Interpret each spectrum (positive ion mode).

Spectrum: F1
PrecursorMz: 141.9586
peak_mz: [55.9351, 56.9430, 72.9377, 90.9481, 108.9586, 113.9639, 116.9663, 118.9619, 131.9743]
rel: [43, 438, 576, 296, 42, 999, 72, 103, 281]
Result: Likely inorganic or metal-containing ion. (p = 0.80). RT = 141 s

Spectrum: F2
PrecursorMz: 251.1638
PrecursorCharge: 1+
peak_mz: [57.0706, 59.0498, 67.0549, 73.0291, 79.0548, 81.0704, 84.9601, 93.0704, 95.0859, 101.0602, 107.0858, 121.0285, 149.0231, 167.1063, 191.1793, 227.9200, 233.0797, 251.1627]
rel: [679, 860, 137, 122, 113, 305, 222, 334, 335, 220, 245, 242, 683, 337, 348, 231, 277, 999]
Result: Small ions: 107.0858 C8H11+, 101.0602 C5H9O2+, 95.0859 C7H11+, 93.0704 C7H9+, 81.0704 C6H9+, 79.0548 C6H7+, 73.0291 C3H5O2+, 67.0549 C5H7+, 59.0498 C3H7O+, 57.0706 C4H9+. Formula: undetermined. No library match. RT = 140 s

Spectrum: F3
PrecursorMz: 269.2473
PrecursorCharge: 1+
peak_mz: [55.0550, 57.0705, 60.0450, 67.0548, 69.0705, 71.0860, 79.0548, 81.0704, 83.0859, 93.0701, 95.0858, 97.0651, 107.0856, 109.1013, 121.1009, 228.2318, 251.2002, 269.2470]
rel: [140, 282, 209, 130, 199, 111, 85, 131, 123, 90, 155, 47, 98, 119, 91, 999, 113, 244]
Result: Composition C17H33O2+; not identified further. (p = 0.99). RT = 146 s.
Annotated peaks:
- 55.0550 C4H7+
- 57.0705 C4H9+
- 67.0548 C5H7+
- 69.0705 C5H9+
- 71.0860 C5H11+
- 79.0548 C6H7+
- 81.0704 C6H9+
- 83.0859 C6H11+
- 93.0701 C7H9+
- 95.0858 C7H11+
- 97.0651 C6H9O+
- 107.0856 C8H11+
- 109.1013 C8H13+
- 121.1009 C9H13+
- 269.2470 C17H33O2+ (precursor)

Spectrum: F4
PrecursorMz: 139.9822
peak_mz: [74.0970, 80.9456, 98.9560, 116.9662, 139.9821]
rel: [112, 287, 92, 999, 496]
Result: Likely inorganic or metal-containing ion. (p = 0.80). RT = 147 s

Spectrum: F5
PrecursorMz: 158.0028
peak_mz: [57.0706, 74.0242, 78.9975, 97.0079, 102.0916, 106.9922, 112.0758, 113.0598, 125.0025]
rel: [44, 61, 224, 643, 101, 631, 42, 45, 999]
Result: Formula: undetermined. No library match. RT = 136 s

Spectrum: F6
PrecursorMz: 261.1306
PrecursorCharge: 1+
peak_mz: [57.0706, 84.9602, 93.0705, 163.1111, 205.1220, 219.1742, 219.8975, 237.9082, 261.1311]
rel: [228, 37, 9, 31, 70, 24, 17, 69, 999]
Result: Tentative composition C10H22NaO6+. Another ion of the same compound would help confirm this. RT = 158 s

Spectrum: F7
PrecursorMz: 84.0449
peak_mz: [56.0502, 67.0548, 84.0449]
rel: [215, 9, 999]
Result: Ion C4H6NO+, likely [M+H]+ of C4H5NO; structure open. (p = 0.80). RT = 165 s.
Annotated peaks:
- 56.0502 C3H6N+
- 84.0449 C4H6NO+ (precursor)

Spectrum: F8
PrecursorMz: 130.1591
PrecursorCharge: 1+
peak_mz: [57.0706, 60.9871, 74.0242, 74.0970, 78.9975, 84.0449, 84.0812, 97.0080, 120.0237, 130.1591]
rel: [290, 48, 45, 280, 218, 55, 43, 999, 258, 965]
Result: Tentative composition C8H20N+. RT = 143 s

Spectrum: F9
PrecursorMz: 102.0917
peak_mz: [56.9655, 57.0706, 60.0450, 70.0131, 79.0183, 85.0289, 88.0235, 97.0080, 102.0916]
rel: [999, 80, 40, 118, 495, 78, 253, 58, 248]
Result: Tentative composition C5H12NO+. May be an in-source fragment. Much of the strong signal is not assigned to this ion. RT = 162 s

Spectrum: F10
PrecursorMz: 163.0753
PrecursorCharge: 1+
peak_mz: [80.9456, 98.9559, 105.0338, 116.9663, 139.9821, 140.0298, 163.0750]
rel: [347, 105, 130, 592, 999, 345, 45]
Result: Tentative composition C10H11O2+. Much of the strong signal is not assigned to this ion. RT = 150 s

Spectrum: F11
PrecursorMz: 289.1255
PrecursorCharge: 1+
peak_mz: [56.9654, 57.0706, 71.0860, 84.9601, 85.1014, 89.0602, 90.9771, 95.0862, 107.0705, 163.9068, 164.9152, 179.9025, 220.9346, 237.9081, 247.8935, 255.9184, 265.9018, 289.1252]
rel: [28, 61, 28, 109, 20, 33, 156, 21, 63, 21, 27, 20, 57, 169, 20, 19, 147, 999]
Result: Tentative composition C11H22NaO7+. Another ion of the same compound would help confirm this. RT = 166 s

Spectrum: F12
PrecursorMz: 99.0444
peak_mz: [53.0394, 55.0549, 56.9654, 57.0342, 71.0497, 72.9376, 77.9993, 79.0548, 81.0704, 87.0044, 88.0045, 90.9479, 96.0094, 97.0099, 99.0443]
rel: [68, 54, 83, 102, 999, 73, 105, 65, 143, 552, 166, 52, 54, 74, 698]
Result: Tentative composition C5H7O2+. (p = 0.68). RT = 165 s.
Annotated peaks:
- 53.0394 C4H5+
- 55.0549 C4H7+
- 57.0342 C3H5O+
- 71.0497 C4H7O+
- 99.0443 C5H7O2+ (precursor)

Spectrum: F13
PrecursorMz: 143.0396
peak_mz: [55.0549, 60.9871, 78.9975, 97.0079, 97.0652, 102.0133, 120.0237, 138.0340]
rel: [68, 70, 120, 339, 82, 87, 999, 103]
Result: Small ions: 97.0652 C6H9O+, 55.0549 C4H7+. Formula: undetermined. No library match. RT = 167 s

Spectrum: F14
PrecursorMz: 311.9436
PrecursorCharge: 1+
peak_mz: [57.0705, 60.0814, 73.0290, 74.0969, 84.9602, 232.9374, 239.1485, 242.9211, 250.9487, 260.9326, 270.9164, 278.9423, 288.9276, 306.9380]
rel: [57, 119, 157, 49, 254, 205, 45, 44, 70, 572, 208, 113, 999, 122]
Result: Likely inorganic or metal-containing ion. (p = 0.80). RT = 152 s

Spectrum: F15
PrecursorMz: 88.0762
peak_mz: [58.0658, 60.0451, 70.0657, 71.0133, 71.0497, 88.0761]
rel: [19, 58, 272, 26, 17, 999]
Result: Ion C4H10NO+, likely [M+H]+ of C4H9NO; structure open. (p = 0.80). RT = 146 s.
Candidates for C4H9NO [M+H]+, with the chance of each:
- 2-methylazetidin-2-ol, CC1(O)CCN1 7%
- 3-aminobut-3-en-2-ol, C=C(N)C(C)O 5%
- 1-imino-2-methylpropan-2-ol, CC(C)(O)C=N 3%
- something else 85%
Annotated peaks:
- 58.0658 C3H8N+
- 60.0451 C2H6NO+
- 70.0657 C4H8N+
- 71.0497 C4H7O+
- 88.0761 C4H10NO+ (precursor)

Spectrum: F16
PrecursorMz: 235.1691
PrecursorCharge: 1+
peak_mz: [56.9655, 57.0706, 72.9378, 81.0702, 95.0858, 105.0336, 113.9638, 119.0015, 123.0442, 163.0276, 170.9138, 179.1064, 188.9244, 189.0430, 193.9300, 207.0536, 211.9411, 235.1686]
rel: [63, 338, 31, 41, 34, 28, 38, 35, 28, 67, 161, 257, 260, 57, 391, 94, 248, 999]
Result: Ion C15H23O2+, likely [M+H]+ of C15H22O2; structure open. RT = 163 s

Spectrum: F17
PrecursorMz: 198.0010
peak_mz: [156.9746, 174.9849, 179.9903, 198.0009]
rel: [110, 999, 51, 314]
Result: Likely inorganic or metal-containing ion. (p = 0.80). RT = 144 s

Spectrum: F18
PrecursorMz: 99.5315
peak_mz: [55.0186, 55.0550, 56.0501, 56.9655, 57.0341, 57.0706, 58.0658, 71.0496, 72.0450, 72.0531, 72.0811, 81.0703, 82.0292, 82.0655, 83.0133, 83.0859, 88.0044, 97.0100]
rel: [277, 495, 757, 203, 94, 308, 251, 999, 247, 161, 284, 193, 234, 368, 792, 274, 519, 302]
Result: Formula: undetermined. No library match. RT = 164 s

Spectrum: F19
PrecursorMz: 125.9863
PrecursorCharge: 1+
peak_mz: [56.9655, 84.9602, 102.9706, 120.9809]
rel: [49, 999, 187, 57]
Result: Reads as calcium adduct ion (CaC3H4NO2+). (p = 0.65). RT = 144 s

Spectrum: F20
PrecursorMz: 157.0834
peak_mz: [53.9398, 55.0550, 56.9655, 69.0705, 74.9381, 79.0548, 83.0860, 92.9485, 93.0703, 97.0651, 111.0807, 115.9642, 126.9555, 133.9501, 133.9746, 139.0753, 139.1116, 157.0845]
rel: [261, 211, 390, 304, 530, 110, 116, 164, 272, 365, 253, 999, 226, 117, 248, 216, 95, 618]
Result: Composition C6H14NaO3+; not identified further. Another ion of the same compound would help confirm this. Much of the strong signal is not assigned to this ion. RT = 136 s

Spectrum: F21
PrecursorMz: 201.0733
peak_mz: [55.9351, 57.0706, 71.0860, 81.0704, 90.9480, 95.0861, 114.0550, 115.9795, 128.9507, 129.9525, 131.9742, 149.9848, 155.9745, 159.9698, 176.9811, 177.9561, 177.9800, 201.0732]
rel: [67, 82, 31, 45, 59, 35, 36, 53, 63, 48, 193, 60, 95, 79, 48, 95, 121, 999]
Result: Likely inorganic or metal-containing ion. (p = 0.80). RT = 162 s

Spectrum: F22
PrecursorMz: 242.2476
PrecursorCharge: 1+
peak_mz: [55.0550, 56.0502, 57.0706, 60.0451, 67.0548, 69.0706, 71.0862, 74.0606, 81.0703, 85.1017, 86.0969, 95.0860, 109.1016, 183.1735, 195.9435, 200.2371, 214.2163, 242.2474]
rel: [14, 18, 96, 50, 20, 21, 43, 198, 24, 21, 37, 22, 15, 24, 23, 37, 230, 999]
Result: Ion C15H32NO+, likely [M+H]+ of C15H31NO; structure open. (p = 0.89). RT = 168 s.
Annotated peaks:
- 55.0550 C4H7+
- 56.0502 C3H6N+
- 57.0706 C4H9+
- 60.0451 C2H6NO+
- 67.0548 C5H7+
- 69.0706 C5H9+
- 71.0862 C5H11+
- 74.0606 C3H8NO+
- 81.0703 C6H9+
- 85.1017 C6H13+
- 86.0969 C5H12N+
- 95.0860 C7H11+
- 109.1016 C8H13+
- 200.2371 C13H30N+
- 214.2163 C13H28NO+
- 242.2474 C15H32NO+ (precursor)

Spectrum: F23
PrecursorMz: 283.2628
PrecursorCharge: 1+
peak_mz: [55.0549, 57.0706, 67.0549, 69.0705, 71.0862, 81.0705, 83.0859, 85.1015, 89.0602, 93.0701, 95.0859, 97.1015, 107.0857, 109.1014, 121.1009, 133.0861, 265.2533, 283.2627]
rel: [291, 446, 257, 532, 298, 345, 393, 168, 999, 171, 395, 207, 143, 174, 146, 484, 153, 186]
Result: Tentatively the lipid FA 18:1 (C18H34O2, [M+H]+). (p = 0.52). RT = 140 s.
Annotated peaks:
- 55.0549 C4H7+
- 57.0706 C4H9+
- 67.0549 C5H7+
- 69.0705 C5H9+
- 71.0862 C5H11+
- 81.0705 C6H9+
- 83.0859 C6H11+
- 85.1015 C6H13+
- 93.0701 C7H9+
- 95.0859 C7H11+
- 97.1015 C7H13+
- 107.0857 C8H11+
- 109.1014 C8H13+
- 121.1009 C9H13+
- 265.2533 C18H33O+
- 283.2627 C18H35O2+ (precursor)

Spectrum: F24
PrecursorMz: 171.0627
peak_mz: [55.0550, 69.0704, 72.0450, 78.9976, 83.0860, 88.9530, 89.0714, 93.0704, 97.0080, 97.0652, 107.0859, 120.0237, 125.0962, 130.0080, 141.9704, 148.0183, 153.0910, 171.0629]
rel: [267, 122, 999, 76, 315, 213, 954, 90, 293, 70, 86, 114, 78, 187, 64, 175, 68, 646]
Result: Tentative composition C6H12NaO4+. The call may need more than this one scan. Much of the strong signal is not assigned to this ion. RT = 137 s

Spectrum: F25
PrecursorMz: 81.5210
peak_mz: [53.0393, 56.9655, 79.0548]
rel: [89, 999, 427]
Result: Formula: undetermined. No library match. RT = 141 s

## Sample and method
Instrument: Q Exactive
Method: polar C18, positive mode, Q Exactive
Run type: blank
Data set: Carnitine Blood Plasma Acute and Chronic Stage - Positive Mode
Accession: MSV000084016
